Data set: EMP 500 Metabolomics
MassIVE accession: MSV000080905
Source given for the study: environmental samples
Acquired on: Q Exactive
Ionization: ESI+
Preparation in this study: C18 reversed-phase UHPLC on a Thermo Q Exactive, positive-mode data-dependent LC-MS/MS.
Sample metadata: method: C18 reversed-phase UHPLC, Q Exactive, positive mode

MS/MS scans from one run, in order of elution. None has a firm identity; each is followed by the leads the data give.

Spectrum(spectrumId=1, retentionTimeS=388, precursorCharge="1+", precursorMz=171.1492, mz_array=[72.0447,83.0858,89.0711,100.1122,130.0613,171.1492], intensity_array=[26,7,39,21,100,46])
Likely formula C9H18N2O ([M+H]+, ion C9H19N2O+).

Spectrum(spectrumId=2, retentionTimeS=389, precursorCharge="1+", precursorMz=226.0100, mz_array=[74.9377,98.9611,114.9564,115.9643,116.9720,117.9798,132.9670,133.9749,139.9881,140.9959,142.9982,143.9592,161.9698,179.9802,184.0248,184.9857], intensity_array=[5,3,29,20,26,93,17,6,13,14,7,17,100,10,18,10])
Likely inorganic or metal-containing ion. Estimated probability 0.80.

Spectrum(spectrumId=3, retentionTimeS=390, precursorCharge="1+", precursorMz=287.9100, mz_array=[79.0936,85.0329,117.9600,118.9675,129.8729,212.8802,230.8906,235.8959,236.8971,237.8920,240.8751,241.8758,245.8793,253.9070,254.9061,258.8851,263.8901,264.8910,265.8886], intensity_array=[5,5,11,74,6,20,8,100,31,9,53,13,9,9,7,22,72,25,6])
Likely inorganic or metal-containing ion. Estimated probability 0.80.

Spectrum(spectrumId=4, retentionTimeS=392, precursorCharge="1+", precursorMz=103.0502, mz_array=[59.0610,60.0449,61.0401,62.9295,103.0503], intensity_array=[6,100,35,3,4], label=["C2H7N2+ (CO2 lost)","C2H6NO+ (HNCO lost)","","","C3H7N2O2+ (precursor)"])
[M+H]+ of C3H6N2O2, probably Acetylurea, CC(=O)NC(N)=O. Estimated probability 0.80.
Chance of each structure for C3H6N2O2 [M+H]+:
Acetylurea, CC(=O)NC(N)=O 80%
none of these 20%

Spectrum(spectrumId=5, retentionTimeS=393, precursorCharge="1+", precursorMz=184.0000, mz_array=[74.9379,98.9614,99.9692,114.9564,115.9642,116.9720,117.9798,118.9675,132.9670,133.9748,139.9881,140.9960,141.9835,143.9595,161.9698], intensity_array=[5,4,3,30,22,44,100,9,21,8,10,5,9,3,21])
Likely inorganic or metal-containing ion. Estimated probability 0.80.

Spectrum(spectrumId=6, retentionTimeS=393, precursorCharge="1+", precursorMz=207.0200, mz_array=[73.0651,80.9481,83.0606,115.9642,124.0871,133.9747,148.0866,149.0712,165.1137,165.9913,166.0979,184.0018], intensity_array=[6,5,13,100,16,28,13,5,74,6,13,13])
No annotation.

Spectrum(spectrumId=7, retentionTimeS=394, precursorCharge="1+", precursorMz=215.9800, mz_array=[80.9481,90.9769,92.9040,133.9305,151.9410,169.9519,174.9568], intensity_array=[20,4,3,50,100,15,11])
Likely inorganic or metal-containing ion. Estimated probability 0.80.

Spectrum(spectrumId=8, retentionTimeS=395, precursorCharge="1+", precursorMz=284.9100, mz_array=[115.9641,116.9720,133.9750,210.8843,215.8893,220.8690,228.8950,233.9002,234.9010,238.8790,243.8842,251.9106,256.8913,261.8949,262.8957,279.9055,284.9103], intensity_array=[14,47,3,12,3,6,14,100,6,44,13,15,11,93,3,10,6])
Likely inorganic or metal-containing ion. Estimated probability 0.80.

Spectrum(spectrumId=9, retentionTimeS=397, precursorCharge="1+", precursorMz=565.5668, mz_array=[79.0437,184.9451,281.2953,282.2785,299.3048,309.3267,310.3102,327.3377,364.3254,393.3465,413.4733], intensity_array=[5,6,22,100,13,27,89,19,6,6,6], label=["","","C18H37N2+","C18H36NO+","C18H39N2O+","C20H41N2+","C20H40NO+","C20H43N2O+","","",""])
[M+H]+ of C36H72N2O2; probably N-[2-(hexadecanoylamino)ethyl]octadecanamide, CCCCCCCCCCCCCCCCCC(=O)NCCNC(=O)CCCCCCCCCCCCCCC or a near isomer. Estimated probability 0.73.
Chance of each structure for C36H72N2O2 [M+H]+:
N-[2-(hexadecanoylamino)ethyl]octadecanamide, CCCCCCCCCCCCCCCCCC(=O)NCCNC(=O)CCCCCCCCCCCCCCC 73%
none of these 27%

Spectrum(spectrumId=10, retentionTimeS=397, precursorCharge="1+", precursorMz=537.5350, mz_array=[281.2951,282.2787,283.2817,299.3055,537.5361], intensity_array=[35,100,9,16,4], label=["C18H37N2+","C18H36NO+","","C18H39N2O+","C34H69N2O2+ (precursor)"])
Tentatively N-[2-(hexadecanoylamino)ethyl]hexadecanamide, CCCCCCCCCCCCCCCC(=O)NCCNC(=O)CCCCCCCCCCCCCCC or a related isomer (C34H68N2O2, [M+H]+). Estimated probability 0.68.
Chance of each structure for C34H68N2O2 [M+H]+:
N-[2-(hexadecanoylamino)ethyl]hexadecanamide, CCCCCCCCCCCCCCCC(=O)NCCNC(=O)CCCCCCCCCCCCCCC 68%
none of these 32%

Spectrum(spectrumId=11, retentionTimeS=398, precursorCharge="1+", precursorMz=199.1805, mz_array=[74.0968,83.0858,90.9768,100.0757,111.0924,117.8986,132.9908,139.0866,158.1541,170.1777,199.1805], intensity_array=[100,5,16,35,4,4,6,7,18,5,34], label=["C4H12N+","C6H11+","","C5H10NO+ (C6H13N lost)","C6H11N2+ (C5H12O lost)","","","","C9H20NO+ (C2H3N lost)","","C11H23N2O+ (precursor)"])
Likely formula C11H22N2O ([M+H]+, ion C11H23N2O+). Estimated probability 0.84.
Chance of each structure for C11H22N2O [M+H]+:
3-cyclohexyl-1,1-diethylurea, CCN(CC)C(=O)NC1CCCCC1 36%
none of these 64%

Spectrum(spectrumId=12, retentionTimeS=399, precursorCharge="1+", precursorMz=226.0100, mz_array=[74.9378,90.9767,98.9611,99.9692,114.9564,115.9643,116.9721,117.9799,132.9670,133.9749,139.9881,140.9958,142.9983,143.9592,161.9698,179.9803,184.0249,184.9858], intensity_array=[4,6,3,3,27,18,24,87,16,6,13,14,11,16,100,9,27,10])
Likely inorganic or metal-containing ion. Estimated probability 0.80.

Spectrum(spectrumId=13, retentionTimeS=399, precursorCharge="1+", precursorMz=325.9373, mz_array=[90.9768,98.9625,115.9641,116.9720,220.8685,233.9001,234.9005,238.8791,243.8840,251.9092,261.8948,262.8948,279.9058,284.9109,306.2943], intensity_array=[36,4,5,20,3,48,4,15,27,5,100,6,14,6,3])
Likely inorganic or metal-containing ion. Estimated probability 0.80.

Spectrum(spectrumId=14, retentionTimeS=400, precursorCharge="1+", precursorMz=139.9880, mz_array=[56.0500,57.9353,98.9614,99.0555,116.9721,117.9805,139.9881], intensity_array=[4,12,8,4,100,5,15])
Likely inorganic or metal-containing ion. A better scan would help confirm this. Estimated probability 0.78.

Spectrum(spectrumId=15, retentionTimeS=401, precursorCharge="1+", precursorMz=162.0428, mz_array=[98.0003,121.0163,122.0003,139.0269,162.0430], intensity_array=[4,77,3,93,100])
Reads as calcium adduct ion (CaC2H10N4O2+). Estimated probability 0.67.

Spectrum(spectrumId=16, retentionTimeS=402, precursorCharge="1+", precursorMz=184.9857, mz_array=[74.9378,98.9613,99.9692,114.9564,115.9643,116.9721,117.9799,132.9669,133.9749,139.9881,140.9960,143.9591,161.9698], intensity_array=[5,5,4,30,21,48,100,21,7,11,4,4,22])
Likely inorganic or metal-containing ion. Estimated probability 0.80.

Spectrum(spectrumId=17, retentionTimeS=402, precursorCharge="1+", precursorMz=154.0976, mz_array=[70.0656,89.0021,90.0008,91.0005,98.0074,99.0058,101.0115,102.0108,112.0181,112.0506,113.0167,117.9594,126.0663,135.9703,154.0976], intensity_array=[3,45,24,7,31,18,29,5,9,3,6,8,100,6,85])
Likely formula C7H11N3O ([M+H]+, ion C7H12N3O+).

Spectrum(spectrumId=18, retentionTimeS=403, precursorCharge="1+", precursorMz=149.0711, mz_array=[68.0498,80.9480,105.0702,122.9644,149.0712], intensity_array=[19,8,6,4,100], label=["C4H6N+ (C4H3NO lost)","","","","C8H9N2O+ (precursor)"])
Tentative composition C8H9N2O+. Estimated probability 0.85.
Chance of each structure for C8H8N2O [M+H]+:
N-prop-2-ynyl-1H-pyrrole-2-carboxamide, C#CCNC(=O)c1ccc[nH]1 16%
none of these 84%

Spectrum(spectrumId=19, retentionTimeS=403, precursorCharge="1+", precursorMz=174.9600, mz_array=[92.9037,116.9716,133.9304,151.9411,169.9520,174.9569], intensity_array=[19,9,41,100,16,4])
Likely inorganic or metal-containing ion. Estimated probability 0.80.
